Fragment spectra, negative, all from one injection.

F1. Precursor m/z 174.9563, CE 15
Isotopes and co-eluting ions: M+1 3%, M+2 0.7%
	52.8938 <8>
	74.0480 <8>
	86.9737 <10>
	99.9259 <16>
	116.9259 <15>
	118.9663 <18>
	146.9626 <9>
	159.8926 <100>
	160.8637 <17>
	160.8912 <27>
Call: Best ion formula, uncertain: CH5O6P2-. This scan alone may not settle the call. Much of the strong signal is not assigned to this ion. It comes off at 942 s.

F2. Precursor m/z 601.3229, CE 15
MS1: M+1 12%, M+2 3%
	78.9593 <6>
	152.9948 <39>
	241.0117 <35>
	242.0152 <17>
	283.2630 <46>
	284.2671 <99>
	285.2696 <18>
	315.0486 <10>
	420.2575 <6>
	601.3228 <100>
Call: Best ion formula, uncertain: C27H52O12P-. The selected precursor is its M+2 isotope peak. It comes off at 935 s.

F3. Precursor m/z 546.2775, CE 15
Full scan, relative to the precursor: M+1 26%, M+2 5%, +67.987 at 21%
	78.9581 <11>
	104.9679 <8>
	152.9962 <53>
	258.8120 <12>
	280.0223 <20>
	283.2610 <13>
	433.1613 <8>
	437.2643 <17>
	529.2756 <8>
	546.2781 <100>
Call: Best ion formula, uncertain: C24H46NNaO9P-. This ion alone may not settle the call. It comes off at 938 s.

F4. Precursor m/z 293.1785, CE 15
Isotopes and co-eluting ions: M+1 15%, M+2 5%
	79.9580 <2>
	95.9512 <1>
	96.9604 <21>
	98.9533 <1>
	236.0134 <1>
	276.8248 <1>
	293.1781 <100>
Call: C14H29O4S-; most likely C14H30O4S as [M-H]-. No structure assigned. Class: Organic sulfuric acids and derivatives. This scan alone may not settle the call. It comes off at 926 s.
Peak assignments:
- 96.9604 HO4S-
- 293.1781 C14H29O4S- (precursor)
Chance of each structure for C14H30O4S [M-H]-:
- Myristyl sulfate, CCCCCCCCCCCCCCOS(=O)(=O)O 0.35
- sodium-tetradecyl-sulfate, CCCCC(CC)CCC(CC(C)C)OS(=O)(=O)O 0.10
- none of these 0.55

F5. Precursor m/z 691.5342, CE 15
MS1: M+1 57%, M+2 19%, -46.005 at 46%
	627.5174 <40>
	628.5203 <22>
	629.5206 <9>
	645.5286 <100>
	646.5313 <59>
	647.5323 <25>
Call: Reads as inorganic or metal-containing ion. This scan alone may not settle the call. It comes off at 855 s.

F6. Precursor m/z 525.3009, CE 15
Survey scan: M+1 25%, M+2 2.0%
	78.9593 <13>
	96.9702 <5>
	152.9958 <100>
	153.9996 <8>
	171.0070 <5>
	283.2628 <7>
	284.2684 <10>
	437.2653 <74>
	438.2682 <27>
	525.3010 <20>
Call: Probably LPS 18:0, C24H48NO9P, as [M-H]-. The selected precursor is its M+1 isotope peak. It comes off at 938 s.

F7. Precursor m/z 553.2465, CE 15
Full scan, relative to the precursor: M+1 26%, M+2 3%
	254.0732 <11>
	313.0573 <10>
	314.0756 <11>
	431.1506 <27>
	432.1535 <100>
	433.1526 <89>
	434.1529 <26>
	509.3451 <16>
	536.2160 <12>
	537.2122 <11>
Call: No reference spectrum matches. Formula candidates: C22H42N4O8PS-, score 0.22. It comes off at 842 s.

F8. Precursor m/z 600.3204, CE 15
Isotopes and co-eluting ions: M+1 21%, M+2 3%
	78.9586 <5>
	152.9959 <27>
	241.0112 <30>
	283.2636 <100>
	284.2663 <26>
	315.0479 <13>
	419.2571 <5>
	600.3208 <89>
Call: Probably LPI 18:0, C27H53O12P, as [M-H]-. The selected precursor is its M+1 isotope peak. It comes off at 930 s.

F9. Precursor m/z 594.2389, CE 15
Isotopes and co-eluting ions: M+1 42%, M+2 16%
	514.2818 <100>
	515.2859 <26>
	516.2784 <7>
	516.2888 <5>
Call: Best ion formula, uncertain: C26H44NO10S2-. It comes off at 966 s.
Peak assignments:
- 514.2818 C26H44NO7S-
- 516.2784 C25H42NO10-
Chance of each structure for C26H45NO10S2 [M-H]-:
- 3-Sulfocholyltaurine, CC(CCC(=O)NCCS(=O)(=O)O)C1CCC2C3C(O)CC4CC(OS(=O)(=O)O)CCC4(C)C3CC(O)C12C 0.09
- CC(CCC(=O)NCCS(=O)(=O)O)C1CCC2C3C(OS(=O)(=O)O)C(O)C4CC(O)CCC4(C)C3CCC12C 0.05
- CC(CCC(=O)NCCS(=O)(=O)O)C1CCC2C3C(OS(=O)(=O)O)CC4CC(O)CCC4(C)C3CC(O)C12C 0.03
- none of these 0.83

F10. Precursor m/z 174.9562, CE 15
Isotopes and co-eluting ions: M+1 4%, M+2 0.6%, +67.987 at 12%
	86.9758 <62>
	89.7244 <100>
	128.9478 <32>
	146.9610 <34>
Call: Best ion formula, uncertain: CH5O6P2-. This scan alone may not settle the call. Much of the strong signal is not assigned to this ion. It comes off at 960 s.

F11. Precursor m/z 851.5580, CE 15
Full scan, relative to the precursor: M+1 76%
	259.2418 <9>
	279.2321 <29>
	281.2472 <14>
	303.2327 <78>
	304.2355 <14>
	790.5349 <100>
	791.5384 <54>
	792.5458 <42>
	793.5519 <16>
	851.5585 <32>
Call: Lipid PC 38:6 (C46H80NO8P, [M+HCOO]-); chains and positions are not fixed. The selected precursor is its M+1 isotope peak. It comes off at 927 s.

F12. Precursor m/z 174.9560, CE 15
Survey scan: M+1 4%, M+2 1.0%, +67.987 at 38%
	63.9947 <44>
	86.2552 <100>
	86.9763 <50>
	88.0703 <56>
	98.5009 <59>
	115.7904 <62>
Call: Best ion formula, uncertain: CH5O6P2-. Much of the strong signal is not assigned to this ion. It comes off at 1135 s.

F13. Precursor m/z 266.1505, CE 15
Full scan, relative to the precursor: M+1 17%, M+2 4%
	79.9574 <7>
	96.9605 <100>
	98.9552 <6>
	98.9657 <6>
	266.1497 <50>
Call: Likely Dodecyl sulfate, CCCCCCCCCCCCOS(=O)(=O)O or a close isomer (C12H26O4S, [M-H]-). The selected precursor is its M+1 isotope peak. It comes off at 842 s.

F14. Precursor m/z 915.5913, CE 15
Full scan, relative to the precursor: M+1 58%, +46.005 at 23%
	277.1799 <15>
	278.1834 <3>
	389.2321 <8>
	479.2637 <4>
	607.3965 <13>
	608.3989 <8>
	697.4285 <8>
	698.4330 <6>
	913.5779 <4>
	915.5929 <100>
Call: Tentatively CC(C)(C)c1cc(CCC(=O)OCC(CO)(COC(=O)CCc2cc(C(C)(C)C)c(O)c(C(C)(C)C)c2)COC(=O)CCc2cc(C(C)(C)C)c(O)c(C(C)(C)C)c2)cc(C(C)(C)C)c1O (C56H84O10, [M-H]-). It comes off at 900 s.
Peak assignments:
- 277.1799 C17H25O3-
- 389.2321 C23H33O5-
- 479.2637 C26H39O8-
- 697.4285 C41H61O9-
- 915.5929 C56H83O10- (precursor)
Chance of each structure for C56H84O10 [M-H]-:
- CC(C)(C)c1cc(CCC(=O)OCC(CO)(COC(=O)CCc2cc(C(C)(C)C)c(O)c(C(C)(C)C)c2)COC(=O)CCc2cc(C(C)(C)C)c(O)c(C(C)(C)C)c2)cc(C(C)(C)C)c1O 0.58
- none of these 0.42

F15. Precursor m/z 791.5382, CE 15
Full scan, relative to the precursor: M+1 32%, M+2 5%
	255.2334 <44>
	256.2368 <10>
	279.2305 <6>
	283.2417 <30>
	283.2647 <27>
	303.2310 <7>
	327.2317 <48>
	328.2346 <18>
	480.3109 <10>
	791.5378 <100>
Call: Lipid PE 40:6 (C45H78NO8P, [M-H]-); chains and positions are not fixed. The selected precursor is its M+1 isotope peak. It comes off at 849 s.

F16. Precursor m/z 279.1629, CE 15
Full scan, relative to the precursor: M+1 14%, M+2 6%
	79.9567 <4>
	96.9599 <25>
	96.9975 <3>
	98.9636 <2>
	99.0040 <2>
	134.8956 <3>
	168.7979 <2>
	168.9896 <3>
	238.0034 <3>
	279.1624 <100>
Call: Likely calcium adduct ion: CaC15H27O2-. This scan alone may not settle the call. It comes off at 892 s.

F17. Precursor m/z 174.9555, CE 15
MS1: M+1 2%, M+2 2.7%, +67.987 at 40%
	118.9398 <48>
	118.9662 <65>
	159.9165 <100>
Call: Best ion formula, uncertain: CH5O6P2-. Much of the strong signal is not assigned to this ion. It comes off at 1005 s.

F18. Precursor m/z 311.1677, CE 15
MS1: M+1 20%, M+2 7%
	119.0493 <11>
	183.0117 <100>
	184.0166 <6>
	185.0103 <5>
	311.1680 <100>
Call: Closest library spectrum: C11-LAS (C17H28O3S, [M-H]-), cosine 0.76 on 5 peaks; too weak to name it. Formula candidates: C17H27O3S-, score 0.18. It comes off at 893 s.

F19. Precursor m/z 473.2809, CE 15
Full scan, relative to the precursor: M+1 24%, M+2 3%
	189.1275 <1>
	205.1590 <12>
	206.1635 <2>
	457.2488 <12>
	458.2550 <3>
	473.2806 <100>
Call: C28H42O4P-; most likely C28H43O4P as [M-H]-. No structure assigned. This scan alone may not settle the call. It comes off at 904 s.
Peak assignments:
- 189.1275 C13H17O-
- 205.1590 C14H21O-
- 457.2488 C27H38O4P-
- 473.2806 C28H42O4P- (precursor)
Chance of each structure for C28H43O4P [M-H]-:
- bis(2,4-ditert-butylphenyl) hydrogen phosphate, CC(C)(C)c1ccc(OP(=O)(O)Oc2ccc(C(C)(C)C)cc2C(C)(C)C)c(C(C)(C)C)c1 0.39
- bis(3,5-ditert-butyl-4-hydroxyphenyl)phosphinic acid, CC(C)(C)c1cc(P(=O)(O)c2cc(C(C)(C)C)c(O)c(C(C)(C)C)c2)cc(C(C)(C)C)c1O 0.10
- bis(3,5-ditert-butylphenyl) hydrogen phosphate, CC(C)(C)c1cc(OP(=O)(O)Oc2cc(C(C)(C)C)cc(C(C)(C)C)c2)cc(C(C)(C)C)c1 0.04
- none of these 0.47

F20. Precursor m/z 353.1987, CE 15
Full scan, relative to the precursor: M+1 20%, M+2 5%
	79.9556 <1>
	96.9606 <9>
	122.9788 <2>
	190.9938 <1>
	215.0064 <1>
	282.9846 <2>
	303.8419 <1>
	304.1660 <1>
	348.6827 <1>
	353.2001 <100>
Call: Best ion formula, uncertain: C16H33O6S-. May be an in-source fragment. It comes off at 919 s.
Peak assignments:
- 96.9606 HO4S-
- 353.2001 C16H33O6S- (precursor)

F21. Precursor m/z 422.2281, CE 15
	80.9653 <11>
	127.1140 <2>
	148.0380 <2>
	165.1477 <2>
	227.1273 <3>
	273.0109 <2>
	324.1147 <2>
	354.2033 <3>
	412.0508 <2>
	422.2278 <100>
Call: Best ion formula, uncertain: C20H37O7S-. The selected precursor is its M+1 isotope peak. It comes off at 924 s.

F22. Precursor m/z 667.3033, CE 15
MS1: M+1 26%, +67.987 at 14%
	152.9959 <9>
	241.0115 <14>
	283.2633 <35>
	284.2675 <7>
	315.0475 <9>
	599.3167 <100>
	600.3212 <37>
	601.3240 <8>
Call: Probably LPI 18:0, C27H53O12P, as [M-H+HCOONa]-. This ion alone may not settle the call. It comes off at 931 s.
Peak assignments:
- 283.2633 C18H35O2-

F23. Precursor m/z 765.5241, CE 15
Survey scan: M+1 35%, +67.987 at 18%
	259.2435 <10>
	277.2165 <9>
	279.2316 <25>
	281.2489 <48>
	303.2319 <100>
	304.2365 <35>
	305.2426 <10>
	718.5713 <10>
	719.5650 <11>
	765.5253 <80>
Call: Probably PE 38:5, C43H76NO8P, as [M-H]-. The selected precursor is its M+1 isotope peak. It comes off at 877 s.

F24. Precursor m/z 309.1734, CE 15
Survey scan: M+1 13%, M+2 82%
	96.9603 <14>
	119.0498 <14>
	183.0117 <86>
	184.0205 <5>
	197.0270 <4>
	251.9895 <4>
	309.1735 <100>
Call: Best ion formula, uncertain: C14H29O5S-. It comes off at 892 s.

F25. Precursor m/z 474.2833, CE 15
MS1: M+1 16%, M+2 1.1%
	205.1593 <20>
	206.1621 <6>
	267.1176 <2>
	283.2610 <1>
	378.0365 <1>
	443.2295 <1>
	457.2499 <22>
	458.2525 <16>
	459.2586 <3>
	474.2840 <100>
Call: C28H42O4P-; most likely C28H43O4P as [M-H]-. No structure assigned. The selected precursor is its M+1 isotope peak. It comes off at 906 s.

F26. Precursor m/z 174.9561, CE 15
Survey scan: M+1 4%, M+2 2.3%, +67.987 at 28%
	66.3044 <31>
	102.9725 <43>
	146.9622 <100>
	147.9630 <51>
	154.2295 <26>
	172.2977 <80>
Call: Best ion formula, uncertain: C2H5ClO5P-. Much of the strong signal is not assigned to this ion. It comes off at 1082 s.

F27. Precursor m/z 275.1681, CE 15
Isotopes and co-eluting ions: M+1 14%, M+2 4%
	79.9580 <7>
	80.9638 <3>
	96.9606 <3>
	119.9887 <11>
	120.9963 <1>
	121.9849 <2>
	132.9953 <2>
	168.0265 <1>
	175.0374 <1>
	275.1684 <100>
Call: Likely calcium adduct ion: CaC16H27O-. It comes off at 889 s.

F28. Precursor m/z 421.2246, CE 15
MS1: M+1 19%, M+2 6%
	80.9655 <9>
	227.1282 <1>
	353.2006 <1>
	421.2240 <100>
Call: Tentatively Docusate, CCCCC(CC)COC(=O)CC(C(=O)OCC(CC)CCCC)S(=O)(=O)O (C20H38O7S, [M-H]-). It comes off at 922 s.
Peak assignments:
- 80.9655 HO3S-
- 227.1282 C12H19O4-
- 353.2006 C16H33O6S-
- 421.2240 C20H37O7S- (precursor)
Chance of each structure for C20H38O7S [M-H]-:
- Docusate, CCCCC(CC)COC(=O)CC(C(=O)OCC(CC)CCCC)S(=O)(=O)O 0.52
- CC(COC(=O)CC(C(=O)OCC(C)CC(C)(C)C)S(=O)(=O)O)CC(C)(C)C 0.09
- 1,4-dioctoxy-1,4-dioxobutane-2-sulfonic acid, CCCCCCCCOC(=O)CC(C(=O)OCCCCCCCC)S(=O)(=O)O 0.07
- CC(C)CCCC(C)OC(=O)CC(C(=O)OC(C)CCCC(C)C)S(=O)(=O)O 0.04
- 1,4-di(octan-4-yloxy)-1,4-dioxobutane-2-sulfonic acid, CCCCC(CCC)OC(=O)CC(C(=O)OC(CCC)CCCC)S(=O)(=O)O 0.04
- none of these 0.24

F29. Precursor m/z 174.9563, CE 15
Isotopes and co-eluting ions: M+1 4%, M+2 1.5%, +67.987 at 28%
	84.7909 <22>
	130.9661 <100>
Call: Best ion formula, uncertain: CH5O6P2-. This scan alone may not settle the call. It comes off at 1041 s.
Peak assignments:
- 130.9661 H5O4P2-

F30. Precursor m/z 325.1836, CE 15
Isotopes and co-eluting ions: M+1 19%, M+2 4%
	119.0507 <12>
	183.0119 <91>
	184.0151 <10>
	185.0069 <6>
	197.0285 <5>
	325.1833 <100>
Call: Best ion formula, uncertain: C18H29O3S-. This spectrum alone may not be enough to confirm it. It comes off at 926 s.
Peak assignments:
- 119.0507 C8H7O-
- 183.0119 C8H7O3S-
- 325.1833 C18H29O3S- (precursor)

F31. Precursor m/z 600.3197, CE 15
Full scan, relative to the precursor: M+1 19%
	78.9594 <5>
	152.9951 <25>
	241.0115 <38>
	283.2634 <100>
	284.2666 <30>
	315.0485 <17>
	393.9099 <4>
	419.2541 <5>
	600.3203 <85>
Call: Probably LPI 18:0, C27H53O12P, as [M-H]-. The selected precursor is its M+1 isotope peak. It comes off at 855 s.

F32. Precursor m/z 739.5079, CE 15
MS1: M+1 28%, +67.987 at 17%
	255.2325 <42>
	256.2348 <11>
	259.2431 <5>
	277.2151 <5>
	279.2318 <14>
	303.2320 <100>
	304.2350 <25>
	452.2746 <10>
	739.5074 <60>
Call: Lipid PE 36:4 (C41H74NO8P, [M-H]-); chains and positions are not fixed. The selected precursor is its M+1 isotope peak. It comes off at 874 s.

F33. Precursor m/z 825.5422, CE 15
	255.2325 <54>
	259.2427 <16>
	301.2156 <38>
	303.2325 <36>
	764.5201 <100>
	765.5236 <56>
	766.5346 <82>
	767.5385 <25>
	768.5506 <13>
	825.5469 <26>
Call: Probably PC 36:5, C44H78NO8P, as [M+HCOO]-. The selected precursor is its M+1 isotope peak. It comes off at 939 s.

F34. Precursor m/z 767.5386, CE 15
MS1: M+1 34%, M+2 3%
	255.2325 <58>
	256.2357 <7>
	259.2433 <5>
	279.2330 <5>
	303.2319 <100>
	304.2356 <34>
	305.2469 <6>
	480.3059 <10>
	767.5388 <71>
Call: Lipid PE 38:4 (C43H78NO8P, [M-H]-); chains and positions are not fixed. The selected precursor is its M+1 isotope peak. It comes off at 901 s.

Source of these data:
Mass spectrometer: Waters SYNAPT G2-S
